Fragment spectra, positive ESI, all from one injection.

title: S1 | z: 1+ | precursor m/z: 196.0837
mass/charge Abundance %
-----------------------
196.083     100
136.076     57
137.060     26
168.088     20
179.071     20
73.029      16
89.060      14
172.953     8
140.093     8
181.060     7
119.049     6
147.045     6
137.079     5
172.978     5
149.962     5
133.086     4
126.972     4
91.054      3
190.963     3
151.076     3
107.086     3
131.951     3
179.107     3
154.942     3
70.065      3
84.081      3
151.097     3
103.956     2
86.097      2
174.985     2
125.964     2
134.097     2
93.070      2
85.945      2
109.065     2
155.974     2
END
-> Losses from the precursor: CO to 168.088. Low-mass fragments fit 168.088 C6H10N5O+, 151.076 C9H11O2+, 140.093 C5H10N5+, 137.060 C8H9O2+, 136.076 C8H10NO+, 133.086 C6H13O3+, 91.054 C7H7+, 89.060 C4H9O2+, 73.029 C3H5O2+, 70.065 C4H8N+. Possible markers: 136.076 (tyrosine immonium), 89.060 (polyethylene glycol unit). No formula scored well. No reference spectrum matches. RT = 38 s

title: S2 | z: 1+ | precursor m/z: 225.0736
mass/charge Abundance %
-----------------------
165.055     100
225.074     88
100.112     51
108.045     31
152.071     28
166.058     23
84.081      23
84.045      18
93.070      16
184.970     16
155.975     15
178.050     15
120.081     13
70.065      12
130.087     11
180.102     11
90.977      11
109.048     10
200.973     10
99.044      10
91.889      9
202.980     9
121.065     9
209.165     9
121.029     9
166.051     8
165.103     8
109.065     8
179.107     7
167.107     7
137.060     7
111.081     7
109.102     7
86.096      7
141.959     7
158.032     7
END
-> Low-mass fragments fit 152.071 C8H10NO2+, 120.081 C8H10N+, 111.081 C7H11O+, 109.065 C7H9O+, 108.045 C6H6NO+, 99.044 C5H7O2+, 93.070 C7H9+, 84.045 C4H6NO+, 70.065 C4H8N+. Possible markers: 84.045 (glutamate or glutamine fragment). No formula scored well. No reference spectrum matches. RT = 41 s

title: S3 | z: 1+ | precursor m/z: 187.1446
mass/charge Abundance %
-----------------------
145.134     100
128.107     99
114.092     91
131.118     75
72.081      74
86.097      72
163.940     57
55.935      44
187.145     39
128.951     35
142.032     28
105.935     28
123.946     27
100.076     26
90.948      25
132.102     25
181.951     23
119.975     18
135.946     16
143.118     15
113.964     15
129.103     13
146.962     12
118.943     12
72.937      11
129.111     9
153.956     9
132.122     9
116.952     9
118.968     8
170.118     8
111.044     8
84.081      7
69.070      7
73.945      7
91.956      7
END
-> [M+H]+ of C9H18N2O2, probably N-(5-acetamidopentyl)acetamide, CC(=O)NCCCCCNC(C)=O. Likely class: Carboxylic acids and derivatives. RT = 42 s.
Chance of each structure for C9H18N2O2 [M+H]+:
N-(5-acetamidopentyl)acetamide, CC(=O)NCCCCCNC(C)=O: 0.90
not listed: 0.10
Annotated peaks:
187.145 precursor
170.118 C9H16NO2+
145.134 C7H17N2O+
143.118 C7H15N2O+
132.102 C6H14NO2+
131.118 C6H15N2O+
129.103 C6H13N2O+
128.107 C7H14NO+
114.092 C6H12NO+
100.076 C5H10NO+
86.097 C5H12N+
84.081 C5H10N+
72.081 C4H10N+
69.070 C5H9+

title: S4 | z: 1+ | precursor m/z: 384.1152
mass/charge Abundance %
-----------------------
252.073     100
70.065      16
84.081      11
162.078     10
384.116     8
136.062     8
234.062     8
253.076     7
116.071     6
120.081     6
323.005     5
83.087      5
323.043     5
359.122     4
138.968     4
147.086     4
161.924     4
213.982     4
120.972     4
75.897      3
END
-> [M+H]+ of C14H17N5O8, probably S-N6-succinyladenosine, O=C(O)CC(Nc1ncnc2c1ncn2C1OC(CO)C(O)C1O)C(=O)O. Likely class: Purine nucleosides. RT = 43 s.
Chance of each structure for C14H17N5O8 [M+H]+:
S-N6-succinyladenosine, O=C(O)CC(Nc1ncnc2c1ncn2C1OC(CO)C(O)C1O)C(=O)O: 0.89
not listed: 0.11
Annotated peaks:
384.116 precursor
252.073 C9H10N5O4+
162.078 C7H8N5+
136.062 C5H6N5+ protonated adenine
120.081 C8H10N+
116.071 C5H10NO2+
84.081 C5H10N+
70.065 C4H8N+

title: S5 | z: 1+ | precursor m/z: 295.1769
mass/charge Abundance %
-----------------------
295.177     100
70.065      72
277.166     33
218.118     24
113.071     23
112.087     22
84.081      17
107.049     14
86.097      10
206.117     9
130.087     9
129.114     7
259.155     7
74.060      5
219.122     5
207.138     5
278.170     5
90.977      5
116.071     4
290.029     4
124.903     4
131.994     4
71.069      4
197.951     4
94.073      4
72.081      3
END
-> C14H23N4O3+; most likely C14H22N4O3 as [M+H]+. No structure assigned. A better scan would help confirm this. RT = 48 s.
Chance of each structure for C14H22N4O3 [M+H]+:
N=C(N)NCCCCNC(=O)CCc1cc(O)cc(O)c1 (in silico): 0.13
not listed: 0.87
Annotated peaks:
295.177 precursor
277.166 C14H21N4O2+
259.155 C14H19N4O+
218.118 C13H16NO2+
206.117 C12H16NO2+
130.087 C6H12NO2+
129.114 C5H13N4+
116.071 C5H10NO2+
113.071 C5H9N2O+
112.087 C5H10N3+
107.049 C7H7O+
86.097 C5H12N+
84.081 C5H10N+
74.060 C3H8NO+
72.081 C4H10N+
70.065 C4H8N+

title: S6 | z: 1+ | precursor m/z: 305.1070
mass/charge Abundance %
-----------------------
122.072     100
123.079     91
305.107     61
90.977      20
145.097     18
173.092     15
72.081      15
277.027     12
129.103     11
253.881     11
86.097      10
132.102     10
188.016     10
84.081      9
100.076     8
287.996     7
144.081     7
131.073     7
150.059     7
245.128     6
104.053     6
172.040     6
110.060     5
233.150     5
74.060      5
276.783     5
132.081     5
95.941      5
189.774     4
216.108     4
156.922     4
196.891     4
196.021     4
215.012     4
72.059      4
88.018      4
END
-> Formula candidates: C14H17N4O2S+ (73% of fragment height). If right, neutral C14H16N4O2S, [M+H]+. Under C14H17N4O2S+: fragments: 245.128 C14H17N2O2+, 188.016 C10H6NOS+, 172.040 C10H6NO2+, 150.059 C5H12NO2S+, 145.097 C6H13N2O2+, 144.081 C10H10N+, 132.081 C9H10N+, 129.103 C6H13N2O+, 122.072 C6H8N3+, 110.060 C6H8NO+, 104.053 C4H10NS+, 100.076 C5H10NO+, 86.097 C5H12N+, 84.081 C5H10N+, 74.060 C3H8NO+, 72.081 C4H10N+. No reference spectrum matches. RT = 60 s

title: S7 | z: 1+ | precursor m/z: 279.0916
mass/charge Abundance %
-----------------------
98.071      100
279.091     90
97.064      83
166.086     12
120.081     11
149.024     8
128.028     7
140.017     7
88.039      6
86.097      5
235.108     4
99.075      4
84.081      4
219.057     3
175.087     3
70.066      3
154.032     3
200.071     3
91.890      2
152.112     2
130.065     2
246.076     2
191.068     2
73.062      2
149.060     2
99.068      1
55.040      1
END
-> Best ion formula, uncertain: C12H15N4O2S+. RT = 68 s.
Annotated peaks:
279.091 precursor
166.086 C9H12NO2+
140.017 C6H6NOS+
128.028 C4H6N3S+
120.081 C8H10N+
98.071 C4H8N3+
88.039 C3H6NO2+

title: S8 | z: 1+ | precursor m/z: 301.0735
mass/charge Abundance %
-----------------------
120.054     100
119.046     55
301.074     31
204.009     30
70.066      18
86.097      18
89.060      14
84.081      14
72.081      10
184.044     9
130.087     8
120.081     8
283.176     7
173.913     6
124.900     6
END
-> Best ion formula, uncertain: C12H14N4NaO2S+. Another ion of the same compound would help confirm this. RT = 69 s.
Annotated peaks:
301.074 precursor
204.009 C8H7NNaO2S+
184.044 C8H10NO2S+
130.087 C6H12NO2+
120.081 C8H10N+
120.054 C4H7N3Na+
84.081 C5H10N+
72.081 C4H10N+
70.066 C4H8N+

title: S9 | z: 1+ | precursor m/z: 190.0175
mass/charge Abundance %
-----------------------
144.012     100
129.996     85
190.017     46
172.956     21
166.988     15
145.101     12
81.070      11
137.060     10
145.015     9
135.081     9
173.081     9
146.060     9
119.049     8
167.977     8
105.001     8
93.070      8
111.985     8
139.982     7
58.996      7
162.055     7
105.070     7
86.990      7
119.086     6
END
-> Best ion formula, uncertain: C6H8NO4S+. This spectrum alone may not be enough to confirm it. RT = 81 s.
Chance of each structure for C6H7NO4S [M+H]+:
COC(=O)C1=NC(C(=O)O)CS1 (in silico): 0.08
Lanthionine ketimine, O=C(O)C1=NC(C(=O)O)CSC1: 0.06
O=C(O)CC1N=C(C(=O)O)CS1: 0.06
not listed: 0.80
Annotated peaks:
190.017 precursor
144.012 C5H6NO2S+
129.996 C4H4NO2S+
111.985 C4H2NOS+
105.001 C3H5O2S+
86.990 C3H3OS+
58.996 C2H3S+

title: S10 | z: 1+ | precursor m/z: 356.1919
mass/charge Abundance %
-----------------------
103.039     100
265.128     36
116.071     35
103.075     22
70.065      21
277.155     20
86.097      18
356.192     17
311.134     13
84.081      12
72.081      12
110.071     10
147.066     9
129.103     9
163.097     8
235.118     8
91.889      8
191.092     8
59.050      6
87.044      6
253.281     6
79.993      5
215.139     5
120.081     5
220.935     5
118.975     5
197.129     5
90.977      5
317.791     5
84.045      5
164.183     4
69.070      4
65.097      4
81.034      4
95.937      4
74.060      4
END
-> Best ion formula, uncertain: C14H30NO9+. This spectrum alone may not be enough to confirm it. RT = 123 s.
Annotated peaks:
356.192 precursor
311.134 C12H23O9+
265.128 C11H21O7+
235.118 C10H19O6+
191.092 C8H15O5+
163.097 C7H15O4+
147.066 C6H11O4+
103.075 C5H11O2+
103.039 C4H7O3+
87.044 C4H7O2+
81.034 C5H5O+
69.070 C5H9+
59.050 C3H7O+

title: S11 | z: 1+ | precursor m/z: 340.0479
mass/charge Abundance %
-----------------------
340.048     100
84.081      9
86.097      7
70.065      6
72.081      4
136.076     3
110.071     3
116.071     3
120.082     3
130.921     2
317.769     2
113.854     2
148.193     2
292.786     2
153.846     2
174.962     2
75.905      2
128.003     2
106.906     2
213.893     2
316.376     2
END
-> Low-mass fragments fit 136.076 C8H10NO+, 116.071 C5H10NO2+, 110.071 C5H8N3+, 86.097 C5H12N+, 84.081 C5H10N+, 72.081 C4H10N+, 70.065 C4H8N+. Possible markers: 136.076 (tyrosine immonium), 110.071 (histidine immonium), 86.097 (leucine or isoleucine immonium). No formula scored well. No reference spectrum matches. RT = 128 s

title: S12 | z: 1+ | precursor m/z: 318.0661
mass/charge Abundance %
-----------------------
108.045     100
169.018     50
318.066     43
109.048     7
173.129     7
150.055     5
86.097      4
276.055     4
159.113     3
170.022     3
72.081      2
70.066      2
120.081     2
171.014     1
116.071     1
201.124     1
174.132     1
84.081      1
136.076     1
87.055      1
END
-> Low-mass fragments fit 108.045 C6H6NO+. No formula scored well. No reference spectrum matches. RT = 129 s

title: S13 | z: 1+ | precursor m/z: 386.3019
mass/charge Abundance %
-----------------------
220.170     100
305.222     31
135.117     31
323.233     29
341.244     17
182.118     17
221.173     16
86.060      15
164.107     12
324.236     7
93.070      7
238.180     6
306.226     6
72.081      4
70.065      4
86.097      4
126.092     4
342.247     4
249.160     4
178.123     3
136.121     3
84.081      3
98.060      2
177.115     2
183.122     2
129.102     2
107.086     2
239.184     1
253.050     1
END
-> Losses from the precursor: C2H7N to 341.244. Low-mass fragments fit 164.107 C10H14NO+, 135.117 C10H15+, 93.070 C7H9+, 86.060 C4H8NO+. Formula candidates: C20H40N3O4+ (73% of fragment height). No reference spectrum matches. RT = 132 s

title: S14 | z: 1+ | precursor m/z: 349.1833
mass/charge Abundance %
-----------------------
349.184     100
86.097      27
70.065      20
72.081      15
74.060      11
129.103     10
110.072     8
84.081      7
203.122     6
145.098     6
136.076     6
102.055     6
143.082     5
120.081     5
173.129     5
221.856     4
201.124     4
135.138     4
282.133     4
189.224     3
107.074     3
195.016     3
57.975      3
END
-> Low-mass fragments fit 173.129 C8H17N2O2+, 145.098 C6H13N2O2+, 143.082 C6H11N2O2+, 136.076 C8H10NO+, 129.103 C6H13N2O+, 120.081 C8H10N+, 110.072 C5H8N3+, 102.055 C4H8NO2+, 86.097 C5H12N+, 84.081 C5H10N+, 74.060 C3H8NO+, 72.081 C4H10N+, 70.065 C4H8N+. Possible markers: 136.076 (tyrosine immonium), 120.081 (phenylalanine immonium), 110.072 (histidine immonium). Formula candidates: C12H25N6O6+ (81% of fragment height). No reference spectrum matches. RT = 135 s

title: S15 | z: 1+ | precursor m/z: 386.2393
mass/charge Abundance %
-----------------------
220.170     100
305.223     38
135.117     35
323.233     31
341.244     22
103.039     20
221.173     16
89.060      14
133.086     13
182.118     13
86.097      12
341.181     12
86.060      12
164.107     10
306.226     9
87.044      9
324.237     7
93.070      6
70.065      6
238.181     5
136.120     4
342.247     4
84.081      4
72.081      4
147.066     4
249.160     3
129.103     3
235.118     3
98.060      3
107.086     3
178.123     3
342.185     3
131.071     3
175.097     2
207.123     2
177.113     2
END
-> Losses from the precursor: C2H7N to 341.181. Low-mass fragments fit 164.107 C10H14NO+, 135.117 C10H15+, 133.086 C6H13O3+, 103.039 C4H7O3+, 93.070 C7H9+, 89.060 C4H9O2+, 87.044 C4H7O2+, 86.097 C5H12N+, 86.060 C4H8NO+, 70.065 C4H8N+. No formula scored well. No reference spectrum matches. RT = 136 s

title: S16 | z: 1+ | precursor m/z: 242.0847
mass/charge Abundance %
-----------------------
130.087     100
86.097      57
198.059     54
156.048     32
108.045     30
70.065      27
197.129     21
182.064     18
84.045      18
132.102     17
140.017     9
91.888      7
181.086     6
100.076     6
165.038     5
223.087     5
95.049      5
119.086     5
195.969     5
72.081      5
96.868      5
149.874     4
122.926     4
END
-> C11H16NO3S+; most likely C11H15NO3S as [M+H]+. No structure assigned. A better scan would help confirm this. RT = 140 s.
Chance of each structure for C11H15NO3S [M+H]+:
CC(=O)Nc1ccc(O)c(SCCCO)c1 (in silico): 0.16
not listed: 0.84
Annotated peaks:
198.059 C9H12NO2S+
182.064 C9H12NOS+
181.086 C10H13O3+
165.038 C9H9OS+
156.048 C7H10NOS+
140.017 C6H6NOS+
130.087 C6H12NO2+
119.086 C9H11+
108.045 C6H6NO+
100.076 C5H10NO+
95.049 C6H7O+
86.097 C5H12N+
84.045 C4H6NO+
72.081 C4H10N+
70.065 C4H8N+

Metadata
Organism or sample type: Homo sapiens
Instrument: Q Exactive
Preparation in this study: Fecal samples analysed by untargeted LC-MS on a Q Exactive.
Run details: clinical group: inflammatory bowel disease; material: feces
Title: IBD Stool Samples Metabolomics
MassIVE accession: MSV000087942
